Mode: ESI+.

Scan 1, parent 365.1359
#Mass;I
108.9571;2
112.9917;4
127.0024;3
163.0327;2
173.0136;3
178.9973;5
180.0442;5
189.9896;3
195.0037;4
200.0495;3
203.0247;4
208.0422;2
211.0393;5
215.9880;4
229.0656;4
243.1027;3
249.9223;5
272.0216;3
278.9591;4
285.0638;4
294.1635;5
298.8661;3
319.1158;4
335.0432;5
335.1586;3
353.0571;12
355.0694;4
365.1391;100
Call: Best ion formula, uncertain: C20H22NaO5+. This ion alone may not settle the call. It comes off at 2.8 min.

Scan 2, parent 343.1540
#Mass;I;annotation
98.0591;4;
105.0339;86;C7H5O+
107.0220;4;
132.9602;3;
141.0258;4;
152.1099;4;
163.0283;7;
163.0756;100;C10H11O2+
163.1089;5;
164.0753;20;
167.0878;5;
172.0868;4;
181.0461;5;
193.1420;4;
196.0889;4;
204.0544;3;
215.1523;4;
221.1896;4;
231.9933;4;
232.9982;5;
242.1965;5;
279.0019;4;
280.0916;4;
283.0871;4;
306.1198;5;
316.0804;5;
321.9737;4;
336.9135;4;
Call: [M+H]+ of C20H22O5; probably Di(propylene glycol) dibenzoate, CC(COCC(C)OC(=O)c1ccccc1)OC(=O)c1ccccc1 or a near isomer. This scan alone may not settle the call. (p = 0.70). It comes off at 2.8 min.
Chance of each structure for C20H22O5 [M+H]+: Di(propylene glycol) dibenzoate, CC(COCC(C)OC(=O)c1ccccc1)OC(=O)c1ccccc1: 0.38 | 2-(2-benzoyloxypropoxy)propyl benzoate, CC(COC(=O)c1ccccc1)OCC(C)OC(=O)c1ccccc1: 0.19 | 3-(3-benzoyloxypropoxy)propyl benzoate, O=C(OCCCOCCCOC(=O)c1ccccc1)c1ccccc1: 0.08 | other: 0.35

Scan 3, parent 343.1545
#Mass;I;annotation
77.0373;6;
82.0716;5;
84.9599;5;
105.0331;76;C7H5O+
106.0350;15;
117.0038;8;
123.1165;5;C9H15+
130.1205;11;
131.1276;5;
132.1030;5;
149.0577;10;
163.0756;100;C10H11O2+
164.0766;21;
164.9830;5;
166.9755;7;
169.0190;5;
175.0234;5;
181.0478;5;
198.0173;8;
218.9503;6;
247.1458;7;
259.2132;5;
281.0685;5;
283.1282;5;
285.0658;11;
298.8673;6;
303.0528;7;
328.2205;5;
Call: [M+H]+ of C20H22O5; probably Di(propylene glycol) dibenzoate, CC(COCC(C)OC(=O)c1ccccc1)OC(=O)c1ccccc1 or a near isomer. (p = 0.75). It comes off at 2.9 min.
Chance of each structure for C20H22O5 [M+H]+: Di(propylene glycol) dibenzoate, CC(COCC(C)OC(=O)c1ccccc1)OC(=O)c1ccccc1: 0.43 | 2-(2-benzoyloxypropoxy)propyl benzoate, CC(COC(=O)c1ccccc1)OCC(C)OC(=O)c1ccccc1: 0.22 | 3-(3-benzoyloxypropoxy)propyl benzoate, O=C(OCCCOCCCOC(=O)c1ccccc1)c1ccccc1: 0.09 | other: 0.26

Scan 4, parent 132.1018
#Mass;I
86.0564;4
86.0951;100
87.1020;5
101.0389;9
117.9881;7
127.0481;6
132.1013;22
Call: Best ion formula, uncertain: C6H14NO2+. This scan alone may not settle the call. It comes off at 2.9 min.

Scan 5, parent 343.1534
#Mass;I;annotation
77.0384;5;C6H5+
84.0814;6;
93.0681;5;
98.8681;4;
105.0331;87;C7H5O+
113.0578;4;
114.9809;4;
120.8334;4;
130.1221;20;
131.1275;7;
133.0492;4;
140.9701;4;
141.1264;4;C9H17O+
146.8596;4;
149.0015;4;
163.0755;100;C10H11O2+
165.0644;5;
167.0256;5;
168.9606;6;
181.0820;5;
197.0524;4;
199.9105;4;
207.0401;6;
253.0402;5;
266.9547;7;
285.0058;4;
309.1136;6;C19H17O4+
341.1517;5;
Call: [M+H]+ of C20H22O5; probably Di(propylene glycol) dibenzoate, CC(COCC(C)OC(=O)c1ccccc1)OC(=O)c1ccccc1 or a near isomer. (p = 0.75). It comes off at 2.9 min.
Chance of each structure for C20H22O5 [M+H]+: Di(propylene glycol) dibenzoate, CC(COCC(C)OC(=O)c1ccccc1)OC(=O)c1ccccc1: 0.41 | 2-(2-benzoyloxypropoxy)propyl benzoate, CC(COC(=O)c1ccccc1)OCC(C)OC(=O)c1ccccc1: 0.23 | 3-(3-benzoyloxypropoxy)propyl benzoate, O=C(OCCCOCCCOC(=O)c1ccccc1)c1ccccc1: 0.10 | 3-(2-benzoyloxypropoxy)propyl benzoate, CC(COCCCOC(=O)c1ccccc1)OC(=O)c1ccccc1: 0.04 | other: 0.22

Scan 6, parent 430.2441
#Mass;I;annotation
83.8769;5;
89.0615;4;
102.0899;8;
105.0327;10;C7H5O+
123.1193;12;
124.1207;11;
128.1079;5;C7H14NO+
133.0482;5;
136.0940;4;
137.0284;4;
138.0635;4;
153.1204;4;
159.0655;22;C7H11O4+ (piece *CCOC(=O)CCC(=O)OC)
176.0908;10;C7H14NO4+
184.9472;4;
197.0114;13;
211.0662;4;
216.1226;100;C10H18NO4+
217.1309;9;
242.1353;7;
263.9895;4;
276.0891;4;
278.0860;4;
292.0132;4;
303.1609;5;C18H23O4+
303.9913;4;
318.0564;4;
430.2465;59;precursor
Call: Likely COC(=O)CCC(=O)OCCN1C(C)(C)CC(OC(=O)CCC(=O)OC)CC1(C)C (C21H35NO8, [M+H]+). This scan alone may not settle the call. (p = 0.73). It comes off at 2.9 min.
Chance of each structure for C21H35NO8 [M+H]+: COC(=O)CCC(=O)OCCN1C(C)(C)CC(OC(=O)CCC(=O)OC)CC1(C)C: 0.73 | other: 0.27

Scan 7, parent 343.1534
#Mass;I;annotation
81.0319;5;
81.0658;5;
84.9588;5;
85.0839;8;
104.9398;4;
105.0330;91;C7H5O+
112.9871;7;C4HO4+
138.9407;6;
149.0121;5;
154.0232;4;
163.0510;5;
163.0755;100;C10H11O2+
164.0751;13;
165.0756;7;C6H13O5+
170.0056;5;
174.9280;4;
177.0580;5;
179.0022;7;
193.0002;5;
196.9136;5;
197.0189;7;
210.0482;5;
216.0285;5;
285.0607;4;
290.1002;5;
295.0513;6;
299.0559;5;
305.0707;6;
Call: [M+H]+ of C20H22O5; probably Di(propylene glycol) dibenzoate, CC(COCC(C)OC(=O)c1ccccc1)OC(=O)c1ccccc1 or a near isomer. Class: Benzene and substituted derivatives. (p = 0.74). It comes off at 2.9 min.
Chance of each structure for C20H22O5 [M+H]+: Di(propylene glycol) dibenzoate, CC(COCC(C)OC(=O)c1ccccc1)OC(=O)c1ccccc1: 0.41 | 2-(2-benzoyloxypropoxy)propyl benzoate, CC(COC(=O)c1ccccc1)OCC(C)OC(=O)c1ccccc1: 0.22 | 3-(3-benzoyloxypropoxy)propyl benzoate, O=C(OCCCOCCCOC(=O)c1ccccc1)c1ccccc1: 0.11 | 3-(2-benzoyloxypropoxy)propyl benzoate, CC(COCCCOC(=O)c1ccccc1)OC(=O)c1ccccc1: 0.04 | other: 0.22

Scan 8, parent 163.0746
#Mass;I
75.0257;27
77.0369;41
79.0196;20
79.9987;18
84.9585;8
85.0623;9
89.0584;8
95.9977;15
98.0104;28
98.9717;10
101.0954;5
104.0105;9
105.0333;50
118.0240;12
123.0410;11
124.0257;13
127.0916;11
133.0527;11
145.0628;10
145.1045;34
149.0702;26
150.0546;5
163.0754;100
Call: Best ion formula, uncertain: C10H11O2+. This scan alone may not settle the call. Some main peaks are unassigned, so the spectrum may be mixed. It comes off at 3.0 min.

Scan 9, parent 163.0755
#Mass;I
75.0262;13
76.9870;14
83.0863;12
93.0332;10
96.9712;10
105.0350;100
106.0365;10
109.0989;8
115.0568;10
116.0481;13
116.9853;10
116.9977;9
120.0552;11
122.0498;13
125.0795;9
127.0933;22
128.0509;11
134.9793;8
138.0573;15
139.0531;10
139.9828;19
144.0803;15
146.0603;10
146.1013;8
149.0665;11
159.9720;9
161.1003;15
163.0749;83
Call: Likely formula C10H10O2 ([M+H]+, ion C10H11O2+). Some main peaks are unassigned, so the spectrum may be mixed. It comes off at 3.0 min.

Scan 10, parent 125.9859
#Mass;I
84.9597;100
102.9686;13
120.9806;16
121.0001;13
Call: Reads as calcium adduct ion (CaC3H4NO2+). (p = 0.89). It comes off at 3.2 min.

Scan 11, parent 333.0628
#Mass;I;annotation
105.0319;17;C5H6NaO+
121.0955;2;
138.0092;3;
149.0593;70;C9H9O2+
150.0641;5;
186.0916;3;
197.0003;2;
207.9499;3;
215.0247;2;
227.0379;2;
230.0496;3;
240.0010;2;
265.0925;3;
293.0870;2;
331.0364;3;
333.0640;100;precursor
Call: [M+Na]+ of C12H14N4O4S; best candidate, uncertain: Sulfadimethoxine, COc1cc(NS(=O)(=O)c2ccc(N)cc2)nc(OC)n1. Class: Benzene and substituted derivatives. This ion alone may not settle the call. (p = 0.69). It comes off at 3.2 min.

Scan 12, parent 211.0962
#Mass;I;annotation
77.0316;13;
83.9726;10;
84.9602;16;
95.0492;14;C6H7O+
105.0333;100;C7H5O+
109.0995;6;
130.9993;10;
131.0597;14;
143.9921;6;
149.0609;78;C9H9O2+
150.0644;7;
154.0618;9;
156.1975;6;
182.7866;12;
183.1745;5;
198.0160;11;
202.0323;14;
206.9978;14;
Call: [M+H]+ of C11H14O4; best candidate, uncertain: 2-(2-Hydroxyethoxy)ethyl benzoate, O=C(OCCOCCO)c1ccccc1. This scan alone may not settle the call. (p = 0.70). It comes off at 3.2 min.
Chance of each structure for C11H14O4 [M+H]+: 2-(2-Hydroxyethoxy)ethyl benzoate, O=C(OCCOCCO)c1ccccc1: 0.70 | other: 0.30

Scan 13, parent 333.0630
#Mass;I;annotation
77.0368;3;
105.0316;14;C5H6NaO+
106.0358;4;
149.0605;83;C9H9O2+
150.0637;14;
151.0636;3;
177.0068;3;
179.0022;3;
333.0628;100;precursor
Call: [M+Na]+ of C12H14N4O4S; best candidate, uncertain: Sulfadimethoxine, COc1cc(NS(=O)(=O)c2ccc(N)cc2)nc(OC)n1. This ion alone may not settle the call. (p = 0.52). It comes off at 3.2 min.

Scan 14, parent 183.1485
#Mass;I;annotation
84.9486;9;
85.0647;17;C5H9O+
90.9035;7;
97.0647;8;C6H9O+
97.9645;8;
113.9641;10;
115.9645;8;
141.0876;10;
141.9574;19;
155.0703;5;
155.1198;5;
156.1385;100;C9H18NO+
156.1844;5;
159.9659;19;
160.9924;6;
161.0772;8;
180.0196;9;
183.1494;27;precursor
Call: Likely formula C10H18N2O ([M+H]+, ion C10H19N2O+). This scan alone may not settle the call. (p = 0.90). It comes off at 3.2 min.

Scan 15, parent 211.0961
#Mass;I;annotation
77.0423;15;
79.0543;9;C6H7+
86.9785;11;
95.0848;7;C7H11+
97.0523;7;
105.0328;27;C7H5O+
116.0609;4;
116.9998;6;
117.0630;5;
125.9714;7;
126.0092;8;
148.8149;5;
149.0593;100;C9H9O2+
150.0658;12;
151.0532;8;
166.1363;4;
175.1145;8;
181.9099;7;
192.0965;6;
193.1027;9;
Call: [M+H]+ of C11H14O4; best candidate, uncertain: 2-(2-Hydroxyethoxy)ethyl benzoate, O=C(OCCOCCO)c1ccccc1. (p = 0.69). It comes off at 3.3 min.
Chance of each structure for C11H14O4 [M+H]+: 2-(2-Hydroxyethoxy)ethyl benzoate, O=C(OCCOCCO)c1ccccc1: 0.69 | other: 0.31

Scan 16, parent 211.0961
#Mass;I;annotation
84.9627;3;
95.0324;5;
105.0327;63;C7H5O+
125.0100;5;
127.0385;8;C6H7O3+
129.9403;3;
131.0038;10;
131.9324;4;
133.0907;4;
137.0990;5;
147.0728;5;
149.0605;100;C9H9O2+
150.0649;5;
151.0621;4;
162.0075;5;
165.1309;5;
183.0022;6;
193.9964;3;
200.1007;17;
200.9541;4;
211.0977;12;precursor
Call: Likely formula C11H14O4 ([M+H]+, ion C11H15O4+). This scan alone may not settle the call. (p = 0.81). It comes off at 3.4 min.
Chance of each structure for C11H14O4 [M+H]+: 2-(2-Hydroxyethoxy)ethyl benzoate, O=C(OCCOCCO)c1ccccc1: 0.40 | 2-(methoxymethoxy)ethyl benzoate, COCOCCOC(=O)c1ccccc1: 0.05 | other: 0.55

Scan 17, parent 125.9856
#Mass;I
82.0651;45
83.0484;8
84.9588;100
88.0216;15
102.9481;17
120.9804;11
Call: Reads as calcium adduct ion (CaC3H4NO2+). This scan alone may not settle the call. (p = 0.70). It comes off at 3.4 min.

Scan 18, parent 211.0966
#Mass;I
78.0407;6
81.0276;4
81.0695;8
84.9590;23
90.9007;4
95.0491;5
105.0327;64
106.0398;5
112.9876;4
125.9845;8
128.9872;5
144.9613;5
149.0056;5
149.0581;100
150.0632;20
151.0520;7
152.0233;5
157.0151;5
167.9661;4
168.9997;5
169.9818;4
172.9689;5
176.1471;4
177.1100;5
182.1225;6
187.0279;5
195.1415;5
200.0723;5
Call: Likely formula C11H14O4 ([M+H]+, ion C11H15O4+). Some main peaks are unassigned, so the spectrum may be mixed. It comes off at 3.4 min.

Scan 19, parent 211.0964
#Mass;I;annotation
99.9836;8;
105.0327;82;C7H5O+
109.1014;3;
111.0778;12;
119.0017;7;
123.0404;8;
131.9272;15;
132.9951;11;
135.0789;6;
145.0537;9;
149.0359;11;
149.0607;100;C9H9O2+
165.0397;3;
167.1023;10;
167.1436;12;
168.9776;6;
169.0277;7;
173.0021;12;
174.0489;8;
178.0286;5;
183.0134;8;
195.0885;12;
197.0186;12;
199.0411;9;
202.9267;7;
Call: Likely formula C11H14O4 ([M+H]+, ion C11H15O4+). (p = 0.85). It comes off at 3.5 min.
Chance of each structure for C11H14O4 [M+H]+: 2-(2-Hydroxyethoxy)ethyl benzoate, O=C(OCCOCCO)c1ccccc1: 0.37 | 2-(methoxymethoxy)ethyl benzoate, COCOCCOC(=O)c1ccccc1: 0.04 | other: 0.59

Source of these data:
Acquired on: maXis
This injection: run type: blank
Dataset: CMI - UVA Fecal Metabolomics 10.11.2018
